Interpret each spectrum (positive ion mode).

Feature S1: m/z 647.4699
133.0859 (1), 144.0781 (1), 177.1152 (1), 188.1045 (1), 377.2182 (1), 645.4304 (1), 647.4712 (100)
C33H68NaO10+; most likely C33H68O10 as [M+Na]+. No structure assigned. A better scan would help confirm this. Elutes at 601 s.
Structure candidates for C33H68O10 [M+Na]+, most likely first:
  0.28 CCCCCCCCCCCCCCCOCCOCCOCCOCCOCCOCCOCCOCCOCCO
  0.08 CCCCCCCCCCCCCOCCOCCOCCOCCOCCOCCOCCOCCOCCOCC
  0.04 CCCCCCCCCCCCOCC(C)OCC(C)OCC(C)OCCOCCOCCOCCOCCOCCO
  0.60 other
Fragment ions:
  133.0859 C6H13O3+
  377.2182 C16H34NaO8+
  647.4712 C33H68NaO10+ (precursor)

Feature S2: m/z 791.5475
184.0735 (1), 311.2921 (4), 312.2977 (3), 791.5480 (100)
Tentatively CCCCCCCCCCCCCCCCCC(=O)OCCOCCOCCOCCOCCOCCOCCOCCOCCOCCOCCO or a related isomer (C40H80O13, [M+Na]+). This ion alone may not settle the call. Elutes at 645 s.
Fragment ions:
  311.2921 C20H39O2+
  791.5480 C40H80NaO13+ (precursor)

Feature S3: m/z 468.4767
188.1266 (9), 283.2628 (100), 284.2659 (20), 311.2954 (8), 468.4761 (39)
Tentative composition C30H62NO2+. Elutes at 617 s.
Fragment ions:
  283.2628 C18H35O2+
  311.2954 C20H39O2+
  468.4761 C30H62NO2+ (precursor)

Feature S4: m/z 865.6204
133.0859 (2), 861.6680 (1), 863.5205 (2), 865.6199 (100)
Tentative composition C44H90NaO14+. This ion alone may not settle the call. Elutes at 671 s.

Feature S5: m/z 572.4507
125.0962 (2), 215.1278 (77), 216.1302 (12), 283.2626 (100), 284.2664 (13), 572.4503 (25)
Tentative composition C32H62NO7+. Elutes at 503 s.
Structure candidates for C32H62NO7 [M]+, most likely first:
  0.14 CCCCCCCCCCCCCCCC(=O)OCC[N+](C)(CCO)CCOC(=O)CCCCCCCC(=O)O (in silico)
  0.86 other
Fragment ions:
  215.1278 C11H19O4+
  283.2626 C18H35O2+
  572.4503 C32H62NO7+ (precursor)

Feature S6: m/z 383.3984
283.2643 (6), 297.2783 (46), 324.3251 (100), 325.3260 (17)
Tentatively trimethyl-[3-(octadecanoylamino)propyl]azanium, CCCCCCCCCCCCCCCCCC(=O)NCCC[N+](C)(C)C or a related isomer (C24H51N2O, [M]+). Class: Fatty Acyls. Elutes at 495 s.
Structure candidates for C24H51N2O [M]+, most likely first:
  0.42 trimethyl-[3-(octadecanoylamino)propyl]azanium, CCCCCCCCCCCCCCCCCC(=O)NCCC[N+](C)(C)C
  0.04 trimethyl-[2-[methyl(octadecanoyl)amino]ethyl]azanium, CCCCCCCCCCCCCCCCCC(=O)N(C)CC[N+](C)(C)C
  0.54 other
Fragment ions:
  324.3251 C21H42NO+ loss of C3H9N

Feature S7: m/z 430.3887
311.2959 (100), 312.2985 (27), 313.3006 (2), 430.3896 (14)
Tentatively bis(2-hydroxyethyl)-methyl-(2-octadecanoyloxyethyl)azanium, CCCCCCCCCCCCCCCCCC(=O)OCC[N+](C)(CCO)CCO or a related isomer (C25H52NO4, [M]+). Elutes at 509 s.
Structure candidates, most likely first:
  0.62 bis(2-hydroxyethyl)-methyl-(2-octadecanoyloxyethyl)azanium, CCCCCCCCCCCCCCCCCC(=O)OCC[N+](C)(CCO)CCO as [M]+
  0.04 2-(2-prop-2-enoxyethoxy)ethyl octadecanoate, C=CCOCCOCCOC(=O)CCCCCCCCCCCCCCCCC as [M+NH4]+
  0.03 2-[2-[2-(methylamino)ethoxy]ethoxy]ethyl octadecanoate, CCCCCCCCCCCCCCCCCC(=O)OCCOCCOCCNC as [M+H]+
  0.31 other
Fragment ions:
  311.2959 C20H39O2+
  430.3896 C25H52NO4+ (precursor)

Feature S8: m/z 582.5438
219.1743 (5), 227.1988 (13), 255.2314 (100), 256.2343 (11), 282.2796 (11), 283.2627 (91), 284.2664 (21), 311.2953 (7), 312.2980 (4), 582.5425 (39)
Tentative composition C36H72NO4+. Class: Fatty Acyls. Elutes at 680 s.
Fragment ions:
  219.1743 C15H23O+
  227.1988 C14H27O2+
  255.2314 C16H31O2+
  282.2796 C18H36NO+
  283.2627 C18H35O2+
  311.2953 C20H39O2+
  582.5425 C36H72NO4+ (precursor)

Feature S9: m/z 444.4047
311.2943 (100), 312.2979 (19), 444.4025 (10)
Tentative composition C26H54NO4+. Elutes at 538 s.
Structure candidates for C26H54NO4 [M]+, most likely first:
  0.11 CCCCCCCCCCCCCCCCCC(=O)OCC[N+](C)(C)CCOCCO (in silico)
  0.89 other
Fragment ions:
  311.2943 C20H39O2+
  444.4025 C26H54NO4+ (precursor)

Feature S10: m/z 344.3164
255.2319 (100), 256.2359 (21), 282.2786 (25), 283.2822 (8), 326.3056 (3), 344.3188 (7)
Tentative composition C20H42NO3+. Elutes at 444 s.
Fragment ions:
  255.2319 C16H31O2+ loss of C4H11NO
  282.2786 C18H36NO+ loss of C2H6O2
  344.3188 C20H42NO3+ (precursor)

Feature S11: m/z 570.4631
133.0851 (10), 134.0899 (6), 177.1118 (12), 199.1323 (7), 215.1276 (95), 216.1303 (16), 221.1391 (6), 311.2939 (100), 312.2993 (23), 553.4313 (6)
C29H64NO9+; most likely C29H60O9 as [M+NH4]+. No structure assigned. Class: Organooxygen compounds. A better scan would help confirm this. Elutes at 551 s.
Structure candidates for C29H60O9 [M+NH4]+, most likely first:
  0.23 CCCCCCCCCCCCCOCCOCCOCCOCCOCCOCCOCCOCCO
  0.08 CC(C)CCCCCCCCCCOCCOCCOCCOCCOCCOCCOCCOCCO
  0.69 other
Fragment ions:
  133.0851 C6H13O3+
  177.1118 C8H17O4+
  199.1323 C11H19O3+
  215.1276 C11H19O4+
  221.1391 C10H21O5+
  311.2939 C20H39O2+
  553.4313 C29H61O9+ loss of NH3

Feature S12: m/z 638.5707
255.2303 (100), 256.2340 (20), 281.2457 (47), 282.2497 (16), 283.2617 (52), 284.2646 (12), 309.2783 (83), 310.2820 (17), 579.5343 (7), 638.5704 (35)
C39H76NO5+; most likely C39H76NO5 as [M]+. No structure assigned. Elutes at 677 s.
Structure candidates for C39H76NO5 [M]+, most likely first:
  0.15 CCCCCCCCC=CCCCCCCCC(=O)OCC[N+](C)(CCO)CCOC(=O)CCCCCCCCCCCCC (in silico)
  0.85 other
Fragment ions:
  255.2303 C16H31O2+
  281.2457 C18H33O2+
  283.2617 C18H35O2+
  309.2783 C20H37O2+
  579.5343 C37H71O4+ loss of C2H5NO
  638.5704 C39H76NO5+ (precursor)

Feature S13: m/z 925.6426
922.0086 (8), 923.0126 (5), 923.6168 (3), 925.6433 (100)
The ion is C46H94NaO16+. This ion alone may not settle the call. Elutes at 616 s.

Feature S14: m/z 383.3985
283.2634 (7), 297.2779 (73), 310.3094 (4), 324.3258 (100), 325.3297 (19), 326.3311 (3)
Tentatively trimethyl-[3-(octadecanoylamino)propyl]azanium, CCCCCCCCCCCCCCCCCC(=O)NCCC[N+](C)(C)C or a related isomer (C24H51N2O, [M]+). Class: Fatty Acyls. Elutes at 496 s.
Structure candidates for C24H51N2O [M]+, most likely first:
  0.42 trimethyl-[3-(octadecanoylamino)propyl]azanium, CCCCCCCCCCCCCCCCCC(=O)NCCC[N+](C)(C)C
  0.04 trimethyl-[2-[methyl(octadecanoyl)amino]ethyl]azanium, CCCCCCCCCCCCCCCCCC(=O)N(C)CC[N+](C)(C)C
  0.54 other
Fragment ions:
  310.3094 C20H40NO+ loss of C4H11N
  324.3258 C21H42NO+ loss of C3H9N

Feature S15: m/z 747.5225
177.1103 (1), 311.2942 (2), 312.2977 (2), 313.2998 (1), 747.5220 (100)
C38H76NaO12+; most likely C38H76O12 as [M+Na]+. No structure assigned. Elutes at 647 s.

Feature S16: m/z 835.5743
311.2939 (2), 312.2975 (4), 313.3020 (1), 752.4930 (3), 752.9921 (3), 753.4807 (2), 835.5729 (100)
Tentative composition C42H84NaO14+. A better scan would help confirm this. Elutes at 644 s.

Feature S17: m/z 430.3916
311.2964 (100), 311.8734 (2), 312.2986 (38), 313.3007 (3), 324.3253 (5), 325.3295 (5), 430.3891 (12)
Tentatively bis(2-hydroxyethyl)-methyl-(2-octadecanoyloxyethyl)azanium, CCCCCCCCCCCCCCCCCC(=O)OCC[N+](C)(CCO)CCO or a related isomer (C25H52NO4, [M]+). Elutes at 511 s.
Structure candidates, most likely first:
  0.62 bis(2-hydroxyethyl)-methyl-(2-octadecanoyloxyethyl)azanium, CCCCCCCCCCCCCCCCCC(=O)OCC[N+](C)(CCO)CCO as [M]+
  0.04 2-(2-prop-2-enoxyethoxy)ethyl octadecanoate, C=CCOCCOCCOC(=O)CCCCCCCCCCCCCCCCC as [M+NH4]+
  0.03 2-[2-[2-(methylamino)ethoxy]ethoxy]ethyl octadecanoate, CCCCCCCCCCCCCCCCCC(=O)OCCOCCOCCNC as [M+H]+
  0.31 other
Fragment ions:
  311.2964 C20H39O2+
  324.3253 C21H42NO+
  430.3891 C25H52NO4+ (precursor)

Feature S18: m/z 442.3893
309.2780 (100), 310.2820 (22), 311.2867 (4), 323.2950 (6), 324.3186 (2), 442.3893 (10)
Formula candidates: C26H52NO4+ (score 0.29, explains 60%). Elutes at 507 s.

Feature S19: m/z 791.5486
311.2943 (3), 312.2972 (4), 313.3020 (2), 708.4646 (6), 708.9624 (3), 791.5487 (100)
Tentative composition C40H80NaO13+. This ion alone may not settle the call. Elutes at 647 s.

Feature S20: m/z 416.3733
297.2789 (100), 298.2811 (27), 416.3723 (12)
Tentative composition C24H50NO4+. Elutes at 488 s.
Structure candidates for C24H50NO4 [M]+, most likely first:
  0.11 CCCCCCCCCCCCCCCCC(=O)OCC[N+](C)(CCO)CCO (in silico)
  0.89 other
Fragment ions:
  297.2789 C19H37O2+
  416.3723 C24H50NO4+ (precursor)

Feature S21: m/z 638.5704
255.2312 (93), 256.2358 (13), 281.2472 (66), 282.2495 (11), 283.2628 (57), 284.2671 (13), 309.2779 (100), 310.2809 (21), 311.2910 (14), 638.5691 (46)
C39H76NO5+; most likely C39H76NO5 as [M]+. No structure assigned. Elutes at 679 s.
Structure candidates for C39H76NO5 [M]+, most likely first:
  0.15 CCCCCCCCC=CCCCCCCCC(=O)OCC[N+](C)(CCO)CCOC(=O)CCCCCCCCCCCCC (in silico)
  0.85 other
Fragment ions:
  255.2312 C16H31O2+
  281.2472 C18H33O2+
  283.2628 C18H35O2+
  309.2779 C20H37O2+
  311.2910 C20H39O2+
  638.5691 C39H76NO5+ (precursor)

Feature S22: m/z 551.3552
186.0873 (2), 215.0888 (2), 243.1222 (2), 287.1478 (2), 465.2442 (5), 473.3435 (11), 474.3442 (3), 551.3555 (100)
Tentative composition C29H52NaO8+. Elutes at 507 s.

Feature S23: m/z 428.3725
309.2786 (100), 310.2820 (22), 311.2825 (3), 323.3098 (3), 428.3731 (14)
Tentatively CCCCCCCCC=CCCCCCCCC(=O)OCC[N+](C)(CCO)CCO or a related isomer (C25H50NO4, [M]+). Elutes at 479 s.
Structure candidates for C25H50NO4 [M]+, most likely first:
  0.59 CCCCCCCCC=CCCCCCCCC(=O)OCC[N+](C)(CCO)CCO
  0.41 other
Fragment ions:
  309.2786 C20H37O2+
  428.3731 C25H50NO4+ (precursor)

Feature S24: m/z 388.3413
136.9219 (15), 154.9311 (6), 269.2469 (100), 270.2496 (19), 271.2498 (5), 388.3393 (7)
C22H46NO4+; most likely C22H46NO4 as [M]+. No structure assigned. Elutes at 449 s.
Structure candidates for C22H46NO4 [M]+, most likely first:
  0.16 CCCCCCCCCCCCCCC(=O)OCC[N+](C)(CCO)CCO (in silico)
  0.03 CCCCCCCCCCCCCC(=O)OCCC[N+](C)(CCO)CCO (in silico)
  0.81 other
Fragment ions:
  269.2469 C17H33O2+
  388.3393 C22H46NO4+ (precursor)

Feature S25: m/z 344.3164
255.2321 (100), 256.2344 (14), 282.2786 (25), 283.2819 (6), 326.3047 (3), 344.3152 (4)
Tentative composition C20H42NO3+. Elutes at 442 s.
Fragment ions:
  255.2321 C16H31O2+ loss of C4H11NO
  282.2786 C18H36NO+ loss of C2H6O2
  344.3152 C20H42NO3+ (precursor)

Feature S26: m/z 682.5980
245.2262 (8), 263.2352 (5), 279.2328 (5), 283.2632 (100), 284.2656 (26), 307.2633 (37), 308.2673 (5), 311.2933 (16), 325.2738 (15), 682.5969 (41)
Tentative composition C41H80NO6+. Elutes at 632 s.
Fragment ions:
  245.2262 C18H29+
  263.2352 C18H31O+
  279.2328 C18H31O2+
  283.2632 C18H35O2+
  307.2633 C20H35O2+
  311.2933 C20H39O2+
  325.2738 C20H37O3+
  682.5969 C41H80NO6+ (precursor)

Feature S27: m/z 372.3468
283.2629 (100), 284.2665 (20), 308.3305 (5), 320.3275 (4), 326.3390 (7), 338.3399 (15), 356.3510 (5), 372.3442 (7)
[M]+ of C22H46NO3; probably 2-hexadecanoyloxyethyl-(2-hydroxyethyl)-dimethylazanium, CCCCCCCCCCCCCCCC(=O)OCC[N+](C)(C)CCO or a near isomer. Elutes at 491 s.
Structure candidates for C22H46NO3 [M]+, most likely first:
  0.80 2-hexadecanoyloxyethyl-(2-hydroxyethyl)-dimethylazanium, CCCCCCCCCCCCCCCC(=O)OCC[N+](C)(C)CCO
  0.20 other
Fragment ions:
  283.2629 C18H35O2+ loss of C4H11NO
  308.3305 C21H42N+ loss of CH2O2 + H2O
  326.3390 C21H44NO+ loss of CH2O2
  372.3442 C22H46NO3+ (precursor)

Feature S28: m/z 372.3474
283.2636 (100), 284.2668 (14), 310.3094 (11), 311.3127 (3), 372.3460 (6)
C22H46NO3+; most likely C22H45NO3 as [M+H]+. No structure assigned. Elutes at 479 s.
Structure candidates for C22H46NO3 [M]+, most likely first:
  0.11 2-hexadecanoyloxyethyl-(2-hydroxyethyl)-dimethylazanium, CCCCCCCCCCCCCCCC(=O)OCC[N+](C)(C)CCO
  0.89 other
Fragment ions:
  283.2636 C18H35O2+ loss of C4H11NO
  310.3094 C20H40NO+ loss of C2H6O2
  372.3460 C22H46NO3+ (precursor)

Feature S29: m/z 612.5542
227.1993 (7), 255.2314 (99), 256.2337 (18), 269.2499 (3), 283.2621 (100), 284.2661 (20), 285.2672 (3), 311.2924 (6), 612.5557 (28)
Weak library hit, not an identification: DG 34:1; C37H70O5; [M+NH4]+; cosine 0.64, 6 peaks. Elutes at 674 s.

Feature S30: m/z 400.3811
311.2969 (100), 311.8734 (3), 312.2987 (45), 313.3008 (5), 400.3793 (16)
Tentatively 2-hydroxyethyl-dimethyl-(2-octadecanoyloxyethyl)azanium, CCCCCCCCCCCCCCCCCC(=O)OCC[N+](C)(C)CCO or a related isomer (C24H50NO3, [M]+). Elutes at 520 s.
Structure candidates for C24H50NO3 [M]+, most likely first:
  0.59 2-hydroxyethyl-dimethyl-(2-octadecanoyloxyethyl)azanium, CCCCCCCCCCCCCCCCCC(=O)OCC[N+](C)(C)CCO
  0.41 other
Fragment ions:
  311.2969 C20H39O2+ loss of C4H11NO
  400.3793 C24H50NO3+ (precursor)

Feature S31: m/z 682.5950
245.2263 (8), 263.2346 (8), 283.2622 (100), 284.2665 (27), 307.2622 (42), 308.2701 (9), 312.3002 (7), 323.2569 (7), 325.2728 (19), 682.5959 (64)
Tentative composition C41H80NO6+. Elutes at 629 s.
Fragment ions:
  245.2263 C18H29+
  263.2346 C18H31O+
  283.2622 C18H35O2+
  307.2622 C20H35O2+
  323.2569 C20H35O3+
  325.2728 C20H37O3+
  682.5959 C41H80NO6+ (precursor)

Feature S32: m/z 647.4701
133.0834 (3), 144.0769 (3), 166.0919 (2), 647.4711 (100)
Tentative composition C33H68NaO10+. A better scan would help confirm this. Elutes at 598 s.

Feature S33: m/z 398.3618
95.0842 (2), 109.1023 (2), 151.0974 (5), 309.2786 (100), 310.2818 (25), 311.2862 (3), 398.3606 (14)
Tentatively CCCCCCCCC=CCCCCCCCC(=O)OCC[N+](C)(C)CCO or a related isomer (C24H48NO3, [M]+). Class: Fatty Acyls. Elutes at 494 s.
Structure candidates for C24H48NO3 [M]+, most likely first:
  0.58 CCCCCCCCC=CCCCCCCCC(=O)OCC[N+](C)(C)CCO
  0.42 other
Fragment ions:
  309.2786 C20H37O2+ loss of C4H11NO
  398.3606 C24H48NO3+ (precursor)

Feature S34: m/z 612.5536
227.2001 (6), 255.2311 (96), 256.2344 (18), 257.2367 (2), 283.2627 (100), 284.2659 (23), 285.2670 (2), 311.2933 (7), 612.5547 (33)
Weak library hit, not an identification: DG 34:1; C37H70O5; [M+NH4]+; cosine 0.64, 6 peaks. Elutes at 676 s.

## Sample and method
Organism listed for the study: Homo sapiens
Acquired on: maXis
Health: no asthma
Material: child mattress dust
Project: Mattress Dust
Tags: asthma
Repository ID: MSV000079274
